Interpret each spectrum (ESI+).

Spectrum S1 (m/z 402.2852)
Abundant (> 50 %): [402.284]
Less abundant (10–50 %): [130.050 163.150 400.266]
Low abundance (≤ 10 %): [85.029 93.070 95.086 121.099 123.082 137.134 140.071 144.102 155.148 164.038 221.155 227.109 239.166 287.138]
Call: Ion formula C21H40NO6+; adduct and structure open. This scan alone may not settle the call. Eluted at 4.6 min.

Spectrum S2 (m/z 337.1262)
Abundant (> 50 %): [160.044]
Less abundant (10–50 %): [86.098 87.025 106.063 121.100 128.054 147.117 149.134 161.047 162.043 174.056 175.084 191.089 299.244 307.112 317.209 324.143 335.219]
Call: Low-mass fragments fit 147.117 C11H15+. No formula scored well. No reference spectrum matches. Eluted at 4.6 min.

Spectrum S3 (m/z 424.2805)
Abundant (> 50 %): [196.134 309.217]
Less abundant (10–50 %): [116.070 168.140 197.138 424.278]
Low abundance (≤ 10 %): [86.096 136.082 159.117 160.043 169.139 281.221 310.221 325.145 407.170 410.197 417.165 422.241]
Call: Ion C22H38N3O5+, likely [M+H]+ of C22H37N3O5; structure open. This scan alone may not settle the call. Eluted at 4.7 min.
Peaks:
  424.278 precursor
  309.217 C17H29N2O3+
  196.134 C11H18NO2+
  116.070 C5H10NO2+
  86.096 C5H12N+

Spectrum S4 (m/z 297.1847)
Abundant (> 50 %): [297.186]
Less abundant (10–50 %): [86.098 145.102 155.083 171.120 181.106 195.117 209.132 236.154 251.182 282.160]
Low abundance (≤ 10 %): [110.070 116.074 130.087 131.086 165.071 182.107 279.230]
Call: Low-mass fragments fit 145.102 C11H13+. No formula scored well. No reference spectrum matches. Eluted at 4.7 min.

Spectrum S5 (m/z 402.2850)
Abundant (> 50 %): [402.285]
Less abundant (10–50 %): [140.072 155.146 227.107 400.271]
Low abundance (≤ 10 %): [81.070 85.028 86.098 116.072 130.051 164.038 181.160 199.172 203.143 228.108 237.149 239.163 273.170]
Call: Ion formula C21H40NO6+; adduct and structure open. This scan alone may not settle the call. Eluted at 4.7 min.

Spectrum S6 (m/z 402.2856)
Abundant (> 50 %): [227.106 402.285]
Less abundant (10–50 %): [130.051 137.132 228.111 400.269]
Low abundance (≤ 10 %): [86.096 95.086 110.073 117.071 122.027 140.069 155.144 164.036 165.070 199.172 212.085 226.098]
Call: Ion formula C21H40NO6+; adduct and structure open. This scan alone may not settle the call. Eluted at 4.7 min.

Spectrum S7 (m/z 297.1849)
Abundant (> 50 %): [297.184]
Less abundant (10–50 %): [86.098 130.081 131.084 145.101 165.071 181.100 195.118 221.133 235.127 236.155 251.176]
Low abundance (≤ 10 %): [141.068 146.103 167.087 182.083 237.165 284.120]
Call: Low-mass fragments fit 165.071 C13H9+, 145.101 C11H13+. No formula scored well. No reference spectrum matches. Eluted at 4.7 min.

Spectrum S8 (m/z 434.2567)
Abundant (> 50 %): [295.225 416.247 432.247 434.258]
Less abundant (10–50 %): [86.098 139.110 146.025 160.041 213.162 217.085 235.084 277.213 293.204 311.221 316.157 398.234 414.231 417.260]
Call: Precursor loses H2O to 416.247. No formula scored well. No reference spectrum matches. Eluted at 4.7 min.

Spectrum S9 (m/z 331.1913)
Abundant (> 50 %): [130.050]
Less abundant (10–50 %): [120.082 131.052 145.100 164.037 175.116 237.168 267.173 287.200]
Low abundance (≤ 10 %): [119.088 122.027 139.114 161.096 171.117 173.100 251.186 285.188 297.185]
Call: Low-mass fragments fit 171.117 C13H15+, 130.050 C5H8NO3+, 120.082 C8H10N+. No formula scored well. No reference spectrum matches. Eluted at 4.7 min.

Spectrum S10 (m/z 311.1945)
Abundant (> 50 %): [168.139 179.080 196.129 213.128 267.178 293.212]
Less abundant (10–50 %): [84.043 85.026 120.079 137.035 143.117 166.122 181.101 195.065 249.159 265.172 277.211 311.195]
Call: Low-mass fragments fit 168.139 C10H18NO+. No formula scored well. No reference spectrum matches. Eluted at 4.7 min.

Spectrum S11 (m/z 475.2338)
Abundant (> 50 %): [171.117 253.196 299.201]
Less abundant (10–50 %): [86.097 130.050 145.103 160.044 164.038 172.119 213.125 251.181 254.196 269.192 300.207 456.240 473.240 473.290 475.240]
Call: Precursor loses C6H8O6 to 299.201. Low-mass fragments fit 171.117 C13H15+, 130.050 C5H8NO3+, 86.097 C5H12N+. Often a marker: 86.097 (leucine or isoleucine immonium); isomers are possible. No formula scored well. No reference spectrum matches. Eluted at 4.7 min.

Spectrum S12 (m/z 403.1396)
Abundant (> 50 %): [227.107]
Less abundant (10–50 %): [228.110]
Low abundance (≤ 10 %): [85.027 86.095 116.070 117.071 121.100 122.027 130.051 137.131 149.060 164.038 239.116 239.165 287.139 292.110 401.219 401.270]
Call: Ion formula probably C21H23O8+. This scan alone may not settle the call. Eluted at 4.7 min.
Peaks:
  227.107 C15H15O2+
  149.060 C9H9O2+

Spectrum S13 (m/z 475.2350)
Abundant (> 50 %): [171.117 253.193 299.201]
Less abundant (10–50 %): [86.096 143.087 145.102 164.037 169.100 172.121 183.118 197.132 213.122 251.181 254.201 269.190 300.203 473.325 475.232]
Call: Low-mass fragments fit 171.117 C13H15+. No formula scored well. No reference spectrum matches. Eluted at 4.7 min.

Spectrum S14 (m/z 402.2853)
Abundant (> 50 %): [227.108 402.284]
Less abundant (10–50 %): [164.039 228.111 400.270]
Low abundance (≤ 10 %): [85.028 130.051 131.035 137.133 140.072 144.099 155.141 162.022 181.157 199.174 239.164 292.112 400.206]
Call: Ion formula C21H40NO6+; adduct and structure open. This scan alone may not settle the call. Some main peaks are unassigned, so the spectrum may be mixed. Eluted at 4.7 min.

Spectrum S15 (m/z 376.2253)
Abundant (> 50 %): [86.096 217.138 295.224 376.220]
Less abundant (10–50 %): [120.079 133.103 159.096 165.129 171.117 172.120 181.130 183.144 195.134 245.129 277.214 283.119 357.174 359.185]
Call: Low-mass fragments fit 171.117 C13H15+, 86.096 C5H12N+. Often a marker: 86.096 (leucine or isoleucine immonium); isomers are possible. No formula scored well. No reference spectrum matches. Eluted at 4.8 min.

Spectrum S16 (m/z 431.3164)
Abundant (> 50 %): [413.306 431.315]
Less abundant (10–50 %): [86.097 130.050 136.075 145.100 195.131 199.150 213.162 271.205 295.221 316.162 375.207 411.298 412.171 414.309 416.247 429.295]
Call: Precursor loses H2O to 413.306. Low-mass fragments fit 130.050 C5H8NO3+, 86.097 C5H12N+. Often a marker: 86.097 (leucine or isoleucine immonium); isomers are possible. No formula scored well. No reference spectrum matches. Eluted at 4.8 min.

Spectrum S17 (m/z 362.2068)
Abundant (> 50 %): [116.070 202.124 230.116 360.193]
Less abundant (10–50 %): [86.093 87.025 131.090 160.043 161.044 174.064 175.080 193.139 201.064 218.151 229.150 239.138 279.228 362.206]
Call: Ion formula probably C19H28N3O4+. The call may need more than this one scan. Eluted at 4.8 min.

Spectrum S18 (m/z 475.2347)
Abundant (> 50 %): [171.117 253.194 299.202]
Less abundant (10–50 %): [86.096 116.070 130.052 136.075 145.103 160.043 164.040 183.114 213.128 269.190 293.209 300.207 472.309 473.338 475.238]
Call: Precursor loses C6H8O6 to 299.202. Low-mass fragments fit 171.117 C13H15+, 86.096 C5H12N+. Often a marker: 86.096 (leucine or isoleucine immonium); isomers are possible. No formula scored well. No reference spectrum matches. Eluted at 4.8 min.

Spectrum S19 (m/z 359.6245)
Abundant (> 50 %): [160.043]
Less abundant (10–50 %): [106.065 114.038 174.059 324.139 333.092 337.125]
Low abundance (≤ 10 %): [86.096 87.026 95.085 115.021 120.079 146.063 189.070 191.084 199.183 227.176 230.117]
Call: Low-mass fragments fit 106.065 C7H8N+, 95.085 C7H11+, 86.096 C5H12N+. No formula scored well. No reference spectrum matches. Eluted at 4.8 min.

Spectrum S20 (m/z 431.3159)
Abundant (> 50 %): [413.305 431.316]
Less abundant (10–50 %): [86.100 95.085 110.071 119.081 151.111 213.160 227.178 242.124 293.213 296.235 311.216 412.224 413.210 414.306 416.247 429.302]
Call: Ion formula probably C27H43O4+. Eluted at 4.8 min.

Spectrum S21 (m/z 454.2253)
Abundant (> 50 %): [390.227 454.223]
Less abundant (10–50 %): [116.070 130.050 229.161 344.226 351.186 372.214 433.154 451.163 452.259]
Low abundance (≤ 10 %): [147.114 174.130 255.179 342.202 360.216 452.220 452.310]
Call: Low-mass fragments fit 130.050 C5H8NO3+, 116.070 C5H10NO2+. No formula scored well. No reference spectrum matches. Eluted at 4.8 min.

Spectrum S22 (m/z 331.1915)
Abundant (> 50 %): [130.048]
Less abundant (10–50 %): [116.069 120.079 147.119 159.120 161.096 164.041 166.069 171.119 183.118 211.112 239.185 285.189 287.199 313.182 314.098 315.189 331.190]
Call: Precursor loses H2O to 313.182. No formula scored well. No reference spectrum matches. Eluted at 4.8 min.

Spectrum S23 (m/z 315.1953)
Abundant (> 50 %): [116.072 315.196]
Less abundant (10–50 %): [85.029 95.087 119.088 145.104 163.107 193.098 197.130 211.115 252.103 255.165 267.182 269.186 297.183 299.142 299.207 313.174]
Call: Low-mass fragments fit 85.029 C4H5O2+. No formula scored well. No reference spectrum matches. Eluted at 4.8 min.

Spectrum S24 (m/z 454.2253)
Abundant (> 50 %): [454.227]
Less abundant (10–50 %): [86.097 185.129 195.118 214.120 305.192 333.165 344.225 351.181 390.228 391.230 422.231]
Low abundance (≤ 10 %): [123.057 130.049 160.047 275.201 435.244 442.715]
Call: Low-mass fragments fit 86.097 C5H12N+. Often a marker: 86.097 (leucine or isoleucine immonium); isomers are possible. No formula scored well. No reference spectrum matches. Eluted at 4.8 min.

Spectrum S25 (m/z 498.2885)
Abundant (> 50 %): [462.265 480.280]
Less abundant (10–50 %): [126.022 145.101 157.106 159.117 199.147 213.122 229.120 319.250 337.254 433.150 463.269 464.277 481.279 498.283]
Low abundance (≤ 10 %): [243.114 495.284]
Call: Ion formula C26H44NO6S+; adduct and structure open. Eluted at 4.8 min.

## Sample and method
Source: Mus musculus
Acquired on: maXis
Preparation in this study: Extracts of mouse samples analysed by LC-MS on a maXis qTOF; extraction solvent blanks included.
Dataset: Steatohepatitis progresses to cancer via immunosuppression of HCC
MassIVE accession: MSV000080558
